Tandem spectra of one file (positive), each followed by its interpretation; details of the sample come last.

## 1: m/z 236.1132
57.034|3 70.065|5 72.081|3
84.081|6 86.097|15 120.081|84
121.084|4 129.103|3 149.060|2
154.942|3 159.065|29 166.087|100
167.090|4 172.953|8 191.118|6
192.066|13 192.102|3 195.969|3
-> The ion is C9H18NO6+. It comes off at 1.0 min.
Peak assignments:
  159.065 = C7H11O4+

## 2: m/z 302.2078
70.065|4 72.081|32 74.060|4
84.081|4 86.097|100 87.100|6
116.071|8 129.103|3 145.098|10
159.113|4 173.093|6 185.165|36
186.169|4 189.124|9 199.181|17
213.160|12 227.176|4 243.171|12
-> [M+H]+ of C14H27N3O4; a weak lead is Ile-Val-Ala, CCC(C)C(N)C(=O)NC(C(=O)NC(C)C(=O)O)C(C)C or something close to it. It comes off at 1.0 min.
Peak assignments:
  72.081 = C4H10N+
  84.081 = C5H10N+
  86.097 = C5H12N+
  116.071 = C5H10NO2+
  145.098 = C6H13N2O2+
  173.093 = C7H13N2O3+
  185.165 = C10H21N2O+
  189.124 = C8H17N2O3+
  199.181 = C11H23N2O+
  213.160 = C11H21N2O2+
  227.176 = C12H23N2O2+
  243.171 = C12H23N2O3+
Chance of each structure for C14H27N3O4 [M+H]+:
  Ile-Val-Ala, CCC(C)C(N)C(=O)NC(C(=O)NC(C)C(=O)O)C(C)C, p=23%
  Val-Ile-Ala, CCC(C)C(NC(=O)C(N)C(C)C)C(=O)NC(C)C(=O)O, p=4%
  Leu-Val-Ala, CC(C)CC(N)C(=O)NC(C(=O)NC(C)C(=O)O)C(C)C, p=3%
  other, p=70%

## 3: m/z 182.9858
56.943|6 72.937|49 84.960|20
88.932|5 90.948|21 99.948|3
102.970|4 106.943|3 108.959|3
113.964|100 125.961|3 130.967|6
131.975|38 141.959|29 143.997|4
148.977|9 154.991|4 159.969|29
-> Likely inorganic or metal-containing ion. It comes off at 1.0 min.

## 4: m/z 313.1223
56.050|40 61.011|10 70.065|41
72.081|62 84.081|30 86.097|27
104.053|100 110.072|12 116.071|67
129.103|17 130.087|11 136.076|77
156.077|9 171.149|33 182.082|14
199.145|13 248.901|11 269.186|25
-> [M+H]+ of C14H20N2O4S; probably Methionyl-tyrosine, CSCCC(N)C(=O)NC(Cc1ccc(O)cc1)C(=O)O or a near isomer. Likely class: Carboxylic acids and derivatives. It comes off at 1.0 min.
Peak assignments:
  56.050 = C3H6N+
  61.011 = C2H5S+
  70.065 = C4H8N+
  72.081 = C4H10N+
  84.081 = C5H10N+
  86.097 = C5H12N+
  104.053 = C4H10NS+
  116.071 = C5H10NO2+
  129.103 = C6H13N2O+
  130.087 = C6H12NO2+
  136.076 = C8H10NO+
  182.082 = C9H12NO3+
  199.145 = C10H19N2O2+
Chance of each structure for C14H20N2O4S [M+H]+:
  Methionyl-tyrosine, CSCCC(N)C(=O)NC(Cc1ccc(O)cc1)C(=O)O, p=75%
  other, p=25%

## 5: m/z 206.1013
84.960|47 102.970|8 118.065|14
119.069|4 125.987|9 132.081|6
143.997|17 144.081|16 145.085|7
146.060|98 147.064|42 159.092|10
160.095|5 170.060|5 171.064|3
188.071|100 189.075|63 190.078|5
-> Likely Tryptophan, NC(Cc1c[nH]c2ccccc12)C(=O)O (C11H12N2O2, [M+H]+). Likely class: Indoles and derivatives. The selected precursor is its M+1 isotope peak. It comes off at 1.0 min.

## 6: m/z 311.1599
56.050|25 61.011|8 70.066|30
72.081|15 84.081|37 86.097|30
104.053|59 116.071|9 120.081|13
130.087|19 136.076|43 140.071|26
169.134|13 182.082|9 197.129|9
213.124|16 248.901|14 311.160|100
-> Ion formula probably C15H23N2O5+. This scan alone may not settle the call. It comes off at 1.0 min.
Peak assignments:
  56.050 = C3H6N+
  70.066 = C4H8N+
  72.081 = C4H10N+
  84.081 = C5H10N+
  86.097 = C5H12N+
  116.071 = C5H10NO2+
  120.081 = C8H10N+
  130.087 = C6H12NO2+
  136.076 = C8H10NO+
  140.071 = C7H10NO2+
  169.134 = C9H17N2O+
  182.082 = C9H12NO3+
  197.129 = C10H17N2O2+
  213.124 = C10H17N2O3+
  311.160 = C15H23N2O5+ precursor

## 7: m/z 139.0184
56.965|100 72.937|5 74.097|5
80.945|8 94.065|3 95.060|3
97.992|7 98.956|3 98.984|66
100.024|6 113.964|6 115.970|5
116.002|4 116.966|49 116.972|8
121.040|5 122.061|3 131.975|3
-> Probably not a sample metabolite as such: calcium adduct ion, CaC4H7N2O+. It comes off at 1.0 min.

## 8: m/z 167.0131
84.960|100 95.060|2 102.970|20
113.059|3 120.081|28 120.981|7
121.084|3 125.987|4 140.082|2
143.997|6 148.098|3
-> Probably not a sample metabolite as such: calcium adduct ion, CaC5H7N2O2+. It comes off at 1.1 min.

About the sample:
Source: Mus musculus
Mass spectrometer: Q-Exactive
Preparation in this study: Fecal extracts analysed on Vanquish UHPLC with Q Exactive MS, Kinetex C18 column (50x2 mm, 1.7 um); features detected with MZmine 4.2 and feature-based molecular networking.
Material: feces
Genotype: Apoe knockout
Project: ApoEKO IHC mousegut
Accession: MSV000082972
